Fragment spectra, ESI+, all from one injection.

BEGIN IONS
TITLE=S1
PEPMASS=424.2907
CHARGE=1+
83.0494 10 C5H7O+
111.0441 39 C6H7O2+
115.1119 50 C7H15O+
117.0910 16 C6H13O2+
129.0545 17 C6H9O3+
155.0704 54 C8H11O3+
169.0858 15 C9H13O3+
173.0811 56 C8H13O4+
173.1538 68 C10H21O2+
187.0967 39 C9H15O4+
191.1645 24 C10H23O3+
217.1074 54 C10H17O5+
275.1492 100
319.1384 15
END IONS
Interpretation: Likely formula C20H38O8 ([M+NH4]+, ion C20H42NO8+). Observed at 9.4 min.

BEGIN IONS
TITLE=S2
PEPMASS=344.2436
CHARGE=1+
81.0701 30 C6H9+
97.1013 47 C7H13+
107.0857 31 C8H11+
117.0547 100 C5H9O3+
125.0962 80 C8H13O+
142.1228 46 C8H16NO+
153.0912 24 C9H13O2+
160.1334 43 C8H18NO2+
170.1178 86 C9H16NO2+
200.1644 22 C11H22NO2+
203.1278 50 C10H19O4+
209.1175 22
227.1280 60 C12H19O4+
312.2171 87 C17H30NO4+ (CH4O lost)
END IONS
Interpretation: Best ion formula, uncertain: C18H34NO5+. Observed at 9.4 min.

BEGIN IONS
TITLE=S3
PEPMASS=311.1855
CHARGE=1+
103.0755 24 C5H11O2+
111.0441 4
153.0548 8 C8H9O3+
181.0496 4 C9H9O4+
191.1069 4
199.0733 12
209.1174 100 C12H17O3+
237.1124 93 C13H17O4+ (C4H10O lost)
255.1230 18 C13H19O5+ (C4H8 lost)
293.1757 10 C17H25O4+ (H2O lost)
311.1862 8 precursor
END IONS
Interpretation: Likely formula C17H26O5 ([M+H]+, ion C17H27O5+). Observed at 9.4 min.

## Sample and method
Source given for the study: environmental samples
Acquired on: Q Exactive
Sample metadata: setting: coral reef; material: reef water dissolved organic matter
Study: Moorea2021 Diel PearlJam Recharge
Keywords: Coral reefs, DOM
MassIVE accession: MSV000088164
